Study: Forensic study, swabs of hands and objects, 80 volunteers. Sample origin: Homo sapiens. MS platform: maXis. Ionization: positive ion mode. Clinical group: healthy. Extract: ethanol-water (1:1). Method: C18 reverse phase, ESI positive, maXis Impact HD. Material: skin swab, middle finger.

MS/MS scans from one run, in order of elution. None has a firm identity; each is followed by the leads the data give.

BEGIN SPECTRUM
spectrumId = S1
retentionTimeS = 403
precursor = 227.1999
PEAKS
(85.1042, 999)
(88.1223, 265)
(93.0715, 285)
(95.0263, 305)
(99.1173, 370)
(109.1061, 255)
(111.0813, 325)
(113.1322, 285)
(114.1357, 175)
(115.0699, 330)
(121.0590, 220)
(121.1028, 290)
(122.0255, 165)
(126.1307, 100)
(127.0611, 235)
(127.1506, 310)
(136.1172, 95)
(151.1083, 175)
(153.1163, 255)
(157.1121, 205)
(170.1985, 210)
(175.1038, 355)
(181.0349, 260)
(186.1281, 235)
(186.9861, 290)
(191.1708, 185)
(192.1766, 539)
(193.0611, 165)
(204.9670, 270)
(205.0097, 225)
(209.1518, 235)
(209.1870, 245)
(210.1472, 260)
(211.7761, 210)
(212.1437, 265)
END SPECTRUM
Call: Ion formula probably C14H27O2+. Some main peaks are unassigned, so the spectrum may be mixed.

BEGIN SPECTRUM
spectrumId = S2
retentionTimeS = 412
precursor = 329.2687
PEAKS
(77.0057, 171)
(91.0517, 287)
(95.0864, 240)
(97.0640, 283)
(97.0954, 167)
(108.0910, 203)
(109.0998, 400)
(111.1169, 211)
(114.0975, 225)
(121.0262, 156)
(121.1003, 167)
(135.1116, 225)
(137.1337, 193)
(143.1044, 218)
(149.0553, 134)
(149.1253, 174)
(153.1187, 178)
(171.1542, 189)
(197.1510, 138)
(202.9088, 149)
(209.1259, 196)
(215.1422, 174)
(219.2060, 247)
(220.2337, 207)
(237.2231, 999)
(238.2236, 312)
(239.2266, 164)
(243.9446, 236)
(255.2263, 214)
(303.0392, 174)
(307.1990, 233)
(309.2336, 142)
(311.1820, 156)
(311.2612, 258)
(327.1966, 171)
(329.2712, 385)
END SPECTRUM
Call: Ion formula probably C19H37O4+. Some main peaks are unassigned, so the spectrum may be mixed.

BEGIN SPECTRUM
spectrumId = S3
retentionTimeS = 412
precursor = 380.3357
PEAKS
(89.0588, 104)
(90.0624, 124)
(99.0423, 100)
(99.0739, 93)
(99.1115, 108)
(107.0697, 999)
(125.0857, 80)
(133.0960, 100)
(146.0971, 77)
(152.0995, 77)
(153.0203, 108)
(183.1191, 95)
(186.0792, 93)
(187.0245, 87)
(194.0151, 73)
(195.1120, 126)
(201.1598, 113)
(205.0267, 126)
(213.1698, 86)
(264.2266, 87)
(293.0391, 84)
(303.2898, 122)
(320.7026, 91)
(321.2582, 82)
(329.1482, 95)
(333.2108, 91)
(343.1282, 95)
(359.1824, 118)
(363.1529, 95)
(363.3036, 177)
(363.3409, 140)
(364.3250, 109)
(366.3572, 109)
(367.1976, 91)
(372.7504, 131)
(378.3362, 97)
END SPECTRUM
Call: Ion formula probably C20H46NO5+. A better scan would help confirm this.

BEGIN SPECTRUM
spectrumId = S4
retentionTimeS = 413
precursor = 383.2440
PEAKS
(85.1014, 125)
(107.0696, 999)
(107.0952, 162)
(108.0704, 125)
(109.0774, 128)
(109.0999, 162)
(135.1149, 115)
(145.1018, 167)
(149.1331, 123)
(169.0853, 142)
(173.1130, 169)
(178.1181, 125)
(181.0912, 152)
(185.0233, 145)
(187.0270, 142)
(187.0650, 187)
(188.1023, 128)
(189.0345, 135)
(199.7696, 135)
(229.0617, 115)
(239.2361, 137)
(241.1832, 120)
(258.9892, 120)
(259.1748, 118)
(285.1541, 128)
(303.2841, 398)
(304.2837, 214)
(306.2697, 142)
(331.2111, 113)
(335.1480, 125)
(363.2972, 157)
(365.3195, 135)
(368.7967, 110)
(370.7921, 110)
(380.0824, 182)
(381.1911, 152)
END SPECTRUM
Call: Ion formula probably C18H39O6S+. A better scan would help confirm this. Some main peaks are unassigned, so the spectrum may be mixed.

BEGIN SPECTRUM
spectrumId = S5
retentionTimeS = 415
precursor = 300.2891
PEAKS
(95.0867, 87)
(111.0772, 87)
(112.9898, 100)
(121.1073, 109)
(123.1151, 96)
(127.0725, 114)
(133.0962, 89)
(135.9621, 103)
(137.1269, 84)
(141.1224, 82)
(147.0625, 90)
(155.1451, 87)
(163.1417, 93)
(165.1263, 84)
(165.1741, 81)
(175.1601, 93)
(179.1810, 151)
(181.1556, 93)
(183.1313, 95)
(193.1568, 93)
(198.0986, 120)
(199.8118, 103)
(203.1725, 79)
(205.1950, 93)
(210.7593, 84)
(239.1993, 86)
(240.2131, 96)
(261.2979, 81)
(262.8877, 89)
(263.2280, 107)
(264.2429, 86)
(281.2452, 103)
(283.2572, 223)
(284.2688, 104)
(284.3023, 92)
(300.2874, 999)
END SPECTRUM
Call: The ion is C18H38NO2+.

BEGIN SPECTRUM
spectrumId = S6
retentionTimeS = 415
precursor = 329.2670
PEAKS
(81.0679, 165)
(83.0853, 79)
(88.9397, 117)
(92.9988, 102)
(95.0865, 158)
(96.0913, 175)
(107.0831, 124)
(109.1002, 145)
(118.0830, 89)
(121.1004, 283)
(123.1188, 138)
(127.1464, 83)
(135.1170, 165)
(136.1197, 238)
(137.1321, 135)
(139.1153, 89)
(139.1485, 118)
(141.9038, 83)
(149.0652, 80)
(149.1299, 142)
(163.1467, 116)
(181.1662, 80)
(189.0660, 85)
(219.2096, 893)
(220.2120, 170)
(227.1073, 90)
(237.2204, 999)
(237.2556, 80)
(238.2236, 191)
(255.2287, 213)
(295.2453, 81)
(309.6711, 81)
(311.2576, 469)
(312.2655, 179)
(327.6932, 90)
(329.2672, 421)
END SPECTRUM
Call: Probably MG 16:1, C19H36O4, as [M+H]+. Estimated probability 0.74.
Fragment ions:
- 83.0853 = C6H11+
- 109.1002 = C8H13+
- 121.1004 = C9H13+
- 135.1170 = C10H15+
- 137.1321 = C10H17+
- 139.1485 = C10H19+
- 163.1467 = C12H19+
- 219.2096 = C16H27+
- 237.2204 = C16H29O+ loss of C3H8O3
- 237.2556 = C17H33+ loss of C2H4O4
- 311.2576 = C19H35O3+ loss of H2O
- 329.2672 = precursor

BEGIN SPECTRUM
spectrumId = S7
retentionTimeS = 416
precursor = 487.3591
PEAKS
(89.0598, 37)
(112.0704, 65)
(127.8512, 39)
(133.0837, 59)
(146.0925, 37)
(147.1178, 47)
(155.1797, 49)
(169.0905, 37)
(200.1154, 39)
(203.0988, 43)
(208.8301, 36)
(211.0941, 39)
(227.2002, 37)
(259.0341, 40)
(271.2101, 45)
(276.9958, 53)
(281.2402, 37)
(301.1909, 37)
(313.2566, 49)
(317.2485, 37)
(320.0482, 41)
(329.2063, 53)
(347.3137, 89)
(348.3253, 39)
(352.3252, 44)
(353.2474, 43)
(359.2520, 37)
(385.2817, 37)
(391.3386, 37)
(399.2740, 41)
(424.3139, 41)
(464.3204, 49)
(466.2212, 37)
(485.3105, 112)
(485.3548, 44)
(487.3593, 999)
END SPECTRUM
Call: Ion formula probably C25H52NaO7+. Another ion of the same compound would help confirm this.

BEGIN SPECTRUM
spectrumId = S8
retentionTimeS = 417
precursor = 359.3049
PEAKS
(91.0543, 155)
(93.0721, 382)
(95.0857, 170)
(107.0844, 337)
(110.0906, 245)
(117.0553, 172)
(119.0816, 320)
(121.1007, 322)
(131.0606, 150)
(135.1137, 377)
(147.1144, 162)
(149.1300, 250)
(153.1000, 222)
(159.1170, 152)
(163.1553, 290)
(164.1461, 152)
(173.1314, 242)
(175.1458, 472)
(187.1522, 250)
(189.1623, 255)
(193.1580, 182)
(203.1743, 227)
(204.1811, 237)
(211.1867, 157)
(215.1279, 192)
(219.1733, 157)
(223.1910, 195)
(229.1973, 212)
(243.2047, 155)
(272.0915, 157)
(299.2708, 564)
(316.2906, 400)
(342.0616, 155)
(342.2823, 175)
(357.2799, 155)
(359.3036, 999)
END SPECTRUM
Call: Ion formula probably C23H39N2O+. Some main peaks are unassigned, so the spectrum may be mixed.
